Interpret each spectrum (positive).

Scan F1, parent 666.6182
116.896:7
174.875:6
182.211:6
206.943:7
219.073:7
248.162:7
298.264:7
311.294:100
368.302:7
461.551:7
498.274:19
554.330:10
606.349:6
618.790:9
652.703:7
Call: Formula candidates: C45H80NO2+ (26% of fragment height). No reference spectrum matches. Eluted at 4328 s.

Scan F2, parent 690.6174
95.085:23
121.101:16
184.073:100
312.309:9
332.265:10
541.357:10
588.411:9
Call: Small ions: 121.101 C9H13+, 95.085 C7H11+. No formula scored well. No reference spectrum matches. Eluted at 4303 s.

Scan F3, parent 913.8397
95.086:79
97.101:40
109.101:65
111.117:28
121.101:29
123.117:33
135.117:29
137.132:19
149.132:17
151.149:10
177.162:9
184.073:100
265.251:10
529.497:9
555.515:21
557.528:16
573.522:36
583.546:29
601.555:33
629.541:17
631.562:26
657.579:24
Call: Small ions: 151.149 C11H19+, 149.132 C11H17+, 137.132 C10H17+, 135.117 C10H15+, 123.117 C9H15+, 121.101 C9H13+, 111.117 C8H15+, 109.101 C8H13+, 97.101 C7H13+, 95.086 C7H11+. No formula scored well. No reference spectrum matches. Eluted at 4293 s.

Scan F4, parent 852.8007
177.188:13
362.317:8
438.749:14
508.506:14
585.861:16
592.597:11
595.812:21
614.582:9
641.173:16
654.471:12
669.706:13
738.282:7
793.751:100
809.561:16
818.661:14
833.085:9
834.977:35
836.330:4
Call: Tentative composition C53H106NO6+. Eluted at 4298 s.

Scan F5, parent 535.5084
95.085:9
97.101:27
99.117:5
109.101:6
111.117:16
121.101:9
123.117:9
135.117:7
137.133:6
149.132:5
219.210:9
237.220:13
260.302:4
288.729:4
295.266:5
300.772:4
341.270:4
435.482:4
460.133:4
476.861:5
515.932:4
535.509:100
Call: Tentative composition C35H67O3+. Eluted at 4287 s.
Assigned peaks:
- 95.085: C7H11+
- 97.101: C7H13+
- 99.117: C7H15+
- 109.101: C8H13+
- 111.117: C8H15+
- 121.101: C9H13+
- 123.117: C9H15+
- 135.117: C10H15+
- 137.133: C10H17+
- 149.132: C11H17+
- 237.220: C16H29O+
- 535.509: precursor

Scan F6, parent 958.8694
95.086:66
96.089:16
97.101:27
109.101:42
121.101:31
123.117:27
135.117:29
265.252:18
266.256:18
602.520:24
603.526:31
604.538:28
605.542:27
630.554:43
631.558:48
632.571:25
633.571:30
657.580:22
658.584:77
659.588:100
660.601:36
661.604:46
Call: Ion formula C61H114NO6+; adduct and structure open. What was isolated is the M+2 isotope of that ion. Eluted at 4293 s.

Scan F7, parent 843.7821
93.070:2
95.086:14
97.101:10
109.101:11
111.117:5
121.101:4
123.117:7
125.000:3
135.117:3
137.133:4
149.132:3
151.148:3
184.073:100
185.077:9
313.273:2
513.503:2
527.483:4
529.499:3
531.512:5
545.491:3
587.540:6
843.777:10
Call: Small ions: 123.117 C9H15+, 111.117 C8H15+, 109.101 C8H13+, 97.101 C7H13+, 95.086 C7H11+. No formula scored well. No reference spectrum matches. Eluted at 4285 s.

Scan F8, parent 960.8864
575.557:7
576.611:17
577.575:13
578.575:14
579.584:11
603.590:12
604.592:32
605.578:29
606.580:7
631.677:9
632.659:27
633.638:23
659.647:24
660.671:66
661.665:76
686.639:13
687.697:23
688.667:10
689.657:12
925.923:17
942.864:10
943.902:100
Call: Tentative composition C61H116NO6+. What was isolated is the M+2 isotope of that ion. Eluted at 4327 s.

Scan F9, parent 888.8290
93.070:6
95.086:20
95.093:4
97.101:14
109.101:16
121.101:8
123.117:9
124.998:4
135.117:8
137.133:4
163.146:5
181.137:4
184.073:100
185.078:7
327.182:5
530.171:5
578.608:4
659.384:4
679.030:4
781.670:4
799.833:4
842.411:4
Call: Small ions: 135.117 C10H15+, 123.117 C9H15+, 121.101 C9H13+, 109.101 C8H13+, 97.101 C7H13+, 95.086 C7H11+, 93.070 C7H9+. No formula scored well. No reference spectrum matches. Eluted at 4294 s.

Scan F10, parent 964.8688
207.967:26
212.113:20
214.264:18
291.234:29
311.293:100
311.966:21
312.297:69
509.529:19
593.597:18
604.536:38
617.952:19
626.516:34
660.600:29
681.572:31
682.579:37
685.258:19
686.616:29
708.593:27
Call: Tentative composition C63H114NO5+. A better scan would help confirm this. Eluted at 4331 s.

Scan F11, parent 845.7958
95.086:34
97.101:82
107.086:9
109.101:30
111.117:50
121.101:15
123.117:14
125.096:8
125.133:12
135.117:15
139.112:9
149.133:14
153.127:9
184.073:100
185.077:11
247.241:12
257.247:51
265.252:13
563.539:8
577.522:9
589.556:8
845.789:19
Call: Small ions: 149.133 C11H17+, 139.112 C9H15O+, 135.117 C10H15+, 125.133 C9H17+, 125.096 C8H13O+, 123.117 C9H15+, 121.101 C9H13+, 111.117 C8H15+, 109.101 C8H13+, 107.086 C8H11+, 97.101 C7H13+, 95.086 C7H11+. No formula scored well. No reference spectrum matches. Eluted at 4312 s.

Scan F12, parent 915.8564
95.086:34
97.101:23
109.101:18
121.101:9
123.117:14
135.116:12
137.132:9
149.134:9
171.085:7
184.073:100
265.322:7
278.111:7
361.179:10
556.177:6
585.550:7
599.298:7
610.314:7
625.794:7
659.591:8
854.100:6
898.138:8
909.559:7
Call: Small ions: 137.132 C10H17+, 135.116 C10H15+, 123.117 C9H15+, 121.101 C9H13+, 109.101 C8H13+, 97.101 C7H13+, 95.086 C7H11+. No formula scored well. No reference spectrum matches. Eluted at 4324 s.

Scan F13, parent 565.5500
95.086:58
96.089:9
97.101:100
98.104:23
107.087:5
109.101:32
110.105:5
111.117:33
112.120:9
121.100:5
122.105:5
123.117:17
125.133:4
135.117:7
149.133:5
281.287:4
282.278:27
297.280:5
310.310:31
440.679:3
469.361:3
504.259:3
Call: Small ions: 135.117 C10H15+, 123.117 C9H15+, 121.100 C9H13+, 111.117 C8H15+, 109.101 C8H13+, 97.101 C7H13+, 95.086 C7H11+. No formula scored well. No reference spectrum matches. Eluted at 4313 s.

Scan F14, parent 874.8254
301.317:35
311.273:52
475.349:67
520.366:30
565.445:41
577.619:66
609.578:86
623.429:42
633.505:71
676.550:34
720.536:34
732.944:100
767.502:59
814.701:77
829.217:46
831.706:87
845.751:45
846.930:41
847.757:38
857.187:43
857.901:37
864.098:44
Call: Tentative composition C56H108NO5+. A better scan would help confirm this. Eluted at 4300 s.

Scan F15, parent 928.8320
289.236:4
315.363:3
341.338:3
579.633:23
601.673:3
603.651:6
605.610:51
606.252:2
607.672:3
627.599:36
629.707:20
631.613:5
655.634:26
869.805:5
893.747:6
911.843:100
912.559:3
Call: Tentative composition C59H110NO6+. Eluted at 4276 s.

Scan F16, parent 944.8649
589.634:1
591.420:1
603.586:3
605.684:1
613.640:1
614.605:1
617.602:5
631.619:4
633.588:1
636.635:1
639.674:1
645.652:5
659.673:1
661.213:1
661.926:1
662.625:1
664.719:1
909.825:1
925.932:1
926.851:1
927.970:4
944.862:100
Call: Tentative composition C60H114NO6+. Eluted at 4307 s.

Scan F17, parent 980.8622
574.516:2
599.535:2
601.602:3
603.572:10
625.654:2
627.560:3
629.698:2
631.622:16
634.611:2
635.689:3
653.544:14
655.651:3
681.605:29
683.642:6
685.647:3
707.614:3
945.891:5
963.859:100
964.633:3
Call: Tentative composition C63H114NO6+. Likely class: Glycerolipids. Eluted at 4270 s.
Assigned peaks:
- 603.572: C40H75O3+
- 963.859: C63H113NO5+•

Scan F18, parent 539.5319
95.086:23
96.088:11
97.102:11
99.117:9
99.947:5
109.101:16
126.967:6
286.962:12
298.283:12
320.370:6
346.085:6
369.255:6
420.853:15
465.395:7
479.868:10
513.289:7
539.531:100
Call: Small ions: 109.101 C8H13+, 99.117 C7H15+, 97.102 C7H13+, 95.086 C7H11+. No formula scored well. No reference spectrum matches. Eluted at 4320 s.

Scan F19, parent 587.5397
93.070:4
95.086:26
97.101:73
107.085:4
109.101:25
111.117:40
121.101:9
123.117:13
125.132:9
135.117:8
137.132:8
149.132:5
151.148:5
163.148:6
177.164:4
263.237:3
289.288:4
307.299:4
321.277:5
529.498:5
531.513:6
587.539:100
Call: Tentative composition C39H71O3+. This ion alone may not settle the call. Eluted at 4280 s.
Assigned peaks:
- 93.070: C7H9+
- 95.086: C7H11+
- 97.101: C7H13+
- 107.085: C8H11+
- 109.101: C8H13+
- 111.117: C8H15+
- 121.101: C9H13+
- 123.117: C9H15+
- 125.132: C9H17+
- 135.117: C10H15+
- 137.132: C10H17+
- 149.132: C11H17+
- 151.148: C11H19+
- 163.148: C12H19+
- 177.164: C13H21+
- 263.237: C18H31O+
- 289.288: C21H37+
- 307.299: C21H39O+
- 529.498: C36H65O2+
- 531.513: C36H67O2+
- 587.539: precursor

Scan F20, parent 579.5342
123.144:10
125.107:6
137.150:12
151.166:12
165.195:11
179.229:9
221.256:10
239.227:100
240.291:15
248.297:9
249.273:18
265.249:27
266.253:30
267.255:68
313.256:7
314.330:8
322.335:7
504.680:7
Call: Ion formula C37H71O4+; adduct and structure open. A better scan would help confirm this. Eluted at 4290 s.

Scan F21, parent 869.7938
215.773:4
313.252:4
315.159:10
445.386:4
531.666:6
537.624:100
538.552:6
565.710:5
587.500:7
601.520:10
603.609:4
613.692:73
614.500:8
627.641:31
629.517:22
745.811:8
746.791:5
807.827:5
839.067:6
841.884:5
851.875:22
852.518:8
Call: Ion formula C57H105O5+; adduct and structure open. A better scan would help confirm this. Eluted at 4305 s.

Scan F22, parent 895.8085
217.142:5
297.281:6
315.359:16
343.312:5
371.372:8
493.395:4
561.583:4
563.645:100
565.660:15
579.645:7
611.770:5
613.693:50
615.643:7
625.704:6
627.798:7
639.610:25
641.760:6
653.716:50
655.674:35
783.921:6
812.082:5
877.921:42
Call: Tentative composition C54H107N2O7+. This ion alone may not settle the call. Eluted at 4303 s.

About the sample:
Organism: Homo sapiens
MS platform: LTQ Orbitrap Velos
Sample: material: cultured lung cells, lipid extract; time: 7 h; treatment: pandemic H1N1 influenza virus (Cal04); extract: MPLEx chloroform/methanol, organic phase (lipids); strain: Calu-3; method: lipidomics LC-MS/MS, positive mode, C18 column, LTQ Orbitrap Velos
Dataset: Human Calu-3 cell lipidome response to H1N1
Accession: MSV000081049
